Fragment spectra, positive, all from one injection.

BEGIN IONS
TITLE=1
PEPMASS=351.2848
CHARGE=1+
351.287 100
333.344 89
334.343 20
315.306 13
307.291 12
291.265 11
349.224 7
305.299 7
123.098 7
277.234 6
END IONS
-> Ion formula probably C20H40NaO3+. This ion alone may not settle the call. RT 32.1 min.

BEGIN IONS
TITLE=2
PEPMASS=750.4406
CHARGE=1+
532.288 100 C30H41N2NaO5+•
314.077 42
370.149 14 C18H23N2NaO5+•
588.355 8 C37H47N3NaO2+
533.324 7
732.874 3
184.988 2
315.024 2
241.107 2
732.062 1
END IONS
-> C44H61N3NaO6+; most likely C44H61N3O6 as [M+Na]+. No structure assigned. This scan alone may not settle the call. Confidence 0.80. RT 32.1 min.
Ranked candidates for C44H61N3O6 [M+Na]+: CC(C)(C)c1cc(Cn2c(=O)n(Cc3cc(C(C)(C)C)c(O)c(C(C)(C)C)c3)c(=O)n(Cc3cc(C(C)(C)C)c(O)c(C(C)(C)C)c3)c2=O)ccc1O, p=0.17; other, p=0.83

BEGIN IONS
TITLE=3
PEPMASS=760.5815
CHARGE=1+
183.994 100
742.633 11
743.557 7 C42H80O8P+
675.542 4
702.536 3
701.720 3
504.551 3
741.953 3
699.999 2
724.836 2
END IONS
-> A weak lead: PC 34:1, C42H83NO8P, [M]+. Confidence 0.58. RT 32.2 min.

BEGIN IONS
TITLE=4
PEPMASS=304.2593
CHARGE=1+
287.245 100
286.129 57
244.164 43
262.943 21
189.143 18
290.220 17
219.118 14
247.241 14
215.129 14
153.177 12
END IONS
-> Ion formula C18H35NNaO+; adduct and structure open. This ion alone may not settle the call. Much of the strong signal is not assigned to this ion. RT 32.3 min.

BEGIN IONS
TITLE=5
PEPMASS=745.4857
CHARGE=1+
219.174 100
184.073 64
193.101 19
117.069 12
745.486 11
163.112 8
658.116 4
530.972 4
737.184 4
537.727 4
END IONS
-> Low-mass fragments fit 163.112 C11H15O+, 117.069 C9H9+. Tentative formulas, best first: C38H76NaO8P2+, score 0.26; C43H69O10+, score 0.14. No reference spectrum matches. RT 32.3 min.

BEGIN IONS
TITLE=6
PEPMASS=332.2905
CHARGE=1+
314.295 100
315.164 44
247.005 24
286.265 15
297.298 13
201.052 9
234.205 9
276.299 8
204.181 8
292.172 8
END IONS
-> Ion formula probably C20H39NNaO+. This ion alone may not settle the call. Much of the strong signal is not assigned to this ion. RT 32.3 min.

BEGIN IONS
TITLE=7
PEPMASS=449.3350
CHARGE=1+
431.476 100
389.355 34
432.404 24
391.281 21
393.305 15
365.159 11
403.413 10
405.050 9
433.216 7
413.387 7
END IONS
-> Ion formula probably C26H45N2O4+. This scan alone may not settle the call. RT 32.4 min.

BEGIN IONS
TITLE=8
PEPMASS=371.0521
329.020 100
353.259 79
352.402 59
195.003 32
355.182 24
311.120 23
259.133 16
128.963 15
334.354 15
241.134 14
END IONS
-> Reads as metal adduct ion. This scan alone may not settle the call. Confidence 0.76. RT 32.4 min.

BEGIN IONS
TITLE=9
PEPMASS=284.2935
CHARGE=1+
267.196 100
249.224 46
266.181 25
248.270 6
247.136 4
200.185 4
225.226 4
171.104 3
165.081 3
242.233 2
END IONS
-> Ion formula probably C18H38NO+. Much of the strong signal is not assigned to this ion. RT 32.5 min.

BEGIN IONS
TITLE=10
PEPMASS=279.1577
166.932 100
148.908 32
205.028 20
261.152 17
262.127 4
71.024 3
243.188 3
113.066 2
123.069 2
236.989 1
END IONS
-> Ion formula probably C16H23O4+. This scan alone may not settle the call. Much of the strong signal is not assigned to this ion. RT 32.5 min.

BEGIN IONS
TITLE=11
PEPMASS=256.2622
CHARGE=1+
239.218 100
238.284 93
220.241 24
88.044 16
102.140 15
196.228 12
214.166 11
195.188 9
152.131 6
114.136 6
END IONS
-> Ion formula probably C16H34NO+. Much of the strong signal is not assigned to this ion. RT 32.6 min.

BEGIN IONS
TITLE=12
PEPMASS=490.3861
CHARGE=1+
391.300 100 C28H39O+
472.457 37
473.452 36
481.533 11
378.338 7
471.327 6
431.475 6
430.688 5
405.229 4
454.172 4
END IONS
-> Ion formula probably C30H52NO4+. Confidence 0.87. RT 32.6 min.
Ranked candidates for C30H48O4 [M+NH4]+: Hederagenin, CC1(C)CCC2(C(=O)O)CCC3(C)C(=CCC4C5(C)CCC(O)C(C)(CO)C5CCC43C)C2C1, p=0.08; Maslinic acid, CC1(C)CCC2(C(=O)O)CCC3(C)C(=CCC4C5(C)CC(O)C(O)C(C)(C)C5CCC43C)C2C1, p=0.06; Corosolic acid, CC1CCC2(C(=O)O)CCC3(C)C(=CCC4C5(C)CC(O)C(O)C(C)(C)C5CCC43C)C2C1C, p=0.04; other, p=0.82

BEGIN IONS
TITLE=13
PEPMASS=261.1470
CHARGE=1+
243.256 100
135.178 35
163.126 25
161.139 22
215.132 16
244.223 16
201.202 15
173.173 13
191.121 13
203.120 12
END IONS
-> Ion formula probably C16H21O3+. This scan alone may not settle the call. Much of the strong signal is not assigned to this ion. RT 32.7 min.

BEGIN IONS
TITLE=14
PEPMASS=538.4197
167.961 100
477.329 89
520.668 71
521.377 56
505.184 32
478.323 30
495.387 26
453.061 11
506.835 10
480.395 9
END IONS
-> Ion formula probably C28H61NO6P+. RT 32.7 min.

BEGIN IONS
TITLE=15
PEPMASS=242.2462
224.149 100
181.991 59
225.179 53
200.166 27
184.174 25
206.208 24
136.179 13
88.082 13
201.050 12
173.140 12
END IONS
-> Ion formula probably C15H32NO+. This scan alone may not settle the call. Much of the strong signal is not assigned to this ion. RT 32.8 min.

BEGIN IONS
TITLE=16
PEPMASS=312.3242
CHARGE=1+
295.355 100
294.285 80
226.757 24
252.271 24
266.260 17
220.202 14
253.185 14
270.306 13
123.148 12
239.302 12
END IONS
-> Ion formula probably C20H42NO+. RT 32.9 min.

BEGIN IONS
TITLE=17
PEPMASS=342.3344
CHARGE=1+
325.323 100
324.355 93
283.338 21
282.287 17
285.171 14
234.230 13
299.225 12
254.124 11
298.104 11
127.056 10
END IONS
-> Ion formula probably C21H44NO2+. Much of the strong signal is not assigned to this ion. RT 32.9 min.

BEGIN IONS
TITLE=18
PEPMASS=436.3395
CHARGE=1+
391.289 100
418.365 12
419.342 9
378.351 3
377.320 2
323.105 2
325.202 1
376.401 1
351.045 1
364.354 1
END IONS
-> Ion formula C26H46NO4+; adduct and structure open. This scan alone may not settle the call. Much of the strong signal is not assigned to this ion. RT 32.9 min.

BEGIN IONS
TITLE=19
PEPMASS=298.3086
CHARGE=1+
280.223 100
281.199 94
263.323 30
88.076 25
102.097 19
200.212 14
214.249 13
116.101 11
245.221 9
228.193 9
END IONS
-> Ion formula probably C19H40NO+. RT 33.0 min.

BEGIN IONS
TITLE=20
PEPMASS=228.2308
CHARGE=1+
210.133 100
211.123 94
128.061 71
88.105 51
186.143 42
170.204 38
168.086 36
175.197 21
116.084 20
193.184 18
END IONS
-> Ion formula probably C14H30NO+. This scan alone may not settle the call. Much of the strong signal is not assigned to this ion. RT 33.0 min.

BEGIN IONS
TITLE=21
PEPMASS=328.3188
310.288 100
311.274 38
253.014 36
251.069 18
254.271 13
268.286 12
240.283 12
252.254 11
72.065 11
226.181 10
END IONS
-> Ion formula probably C20H42NO2+. RT 33.0 min.

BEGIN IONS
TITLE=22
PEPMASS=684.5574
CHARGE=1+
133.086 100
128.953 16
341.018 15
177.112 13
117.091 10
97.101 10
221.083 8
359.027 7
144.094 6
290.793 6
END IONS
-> Reads as siloxane background ion. This scan alone may not settle the call. Confidence 0.93. RT 33.0 min.

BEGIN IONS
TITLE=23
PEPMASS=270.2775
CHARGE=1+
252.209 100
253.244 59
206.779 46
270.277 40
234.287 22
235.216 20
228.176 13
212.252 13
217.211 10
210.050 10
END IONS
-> Ion formula probably C17H36NO+. This scan alone may not settle the call. Much of the strong signal is not assigned to this ion. RT 33.1 min.

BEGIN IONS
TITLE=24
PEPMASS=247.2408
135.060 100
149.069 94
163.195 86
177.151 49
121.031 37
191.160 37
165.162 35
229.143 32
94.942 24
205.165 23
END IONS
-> Ion formula C18H31+; adduct and structure open. This scan alone may not settle the call. Much of the strong signal is not assigned to this ion. RT 33.2 min.

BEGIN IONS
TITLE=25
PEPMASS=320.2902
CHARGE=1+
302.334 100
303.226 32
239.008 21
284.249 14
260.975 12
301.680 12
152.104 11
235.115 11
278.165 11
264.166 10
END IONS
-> Ion formula probably C19H39NNaO+. This ion alone may not settle the call. Much of the strong signal is not assigned to this ion. RT 33.2 min.

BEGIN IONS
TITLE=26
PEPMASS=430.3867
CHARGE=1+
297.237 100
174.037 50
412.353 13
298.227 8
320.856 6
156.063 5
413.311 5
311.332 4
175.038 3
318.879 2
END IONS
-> Ion formula C25H52NO4+; adduct and structure open. This scan alone may not settle the call. Much of the strong signal is not assigned to this ion. RT 33.3 min.

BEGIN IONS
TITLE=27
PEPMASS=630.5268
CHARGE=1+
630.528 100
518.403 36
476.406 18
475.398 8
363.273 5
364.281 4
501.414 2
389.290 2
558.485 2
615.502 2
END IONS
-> Reads as inorganic or metal-containing ion. This scan alone may not settle the call. Confidence 0.77. RT 33.3 min.

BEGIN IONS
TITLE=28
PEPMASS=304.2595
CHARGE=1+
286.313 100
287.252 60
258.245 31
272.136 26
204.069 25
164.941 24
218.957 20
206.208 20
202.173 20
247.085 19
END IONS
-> Ion formula C18H35NNaO+; adduct and structure open. This ion alone may not settle the call. Much of the strong signal is not assigned to this ion. RT 33.4 min.

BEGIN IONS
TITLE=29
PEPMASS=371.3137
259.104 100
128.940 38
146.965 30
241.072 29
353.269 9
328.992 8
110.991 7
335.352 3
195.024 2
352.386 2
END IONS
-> Ion formula C22H43O4+; adduct and structure open. This scan alone may not settle the call. Much of the strong signal is not assigned to this ion. RT 33.4 min.

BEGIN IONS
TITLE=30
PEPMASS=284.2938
267.267 100 C18H35O+
249.250 52
266.241 23
248.223 9
247.291 5
157.144 3
242.124 3
150.138 3
124.095 2
185.199 2
END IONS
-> Ion formula probably C18H38NO+. Confidence 0.66. RT 33.5 min.

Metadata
Organism: Homo sapiens
MS platform: LTQ Orbitrap Velos
Run details: material: Calu-3 2B4 cells; time: 3 hours; method: lipidomics, positive mode; treatment: MERS-CoV delta16 mutant infection
Dataset: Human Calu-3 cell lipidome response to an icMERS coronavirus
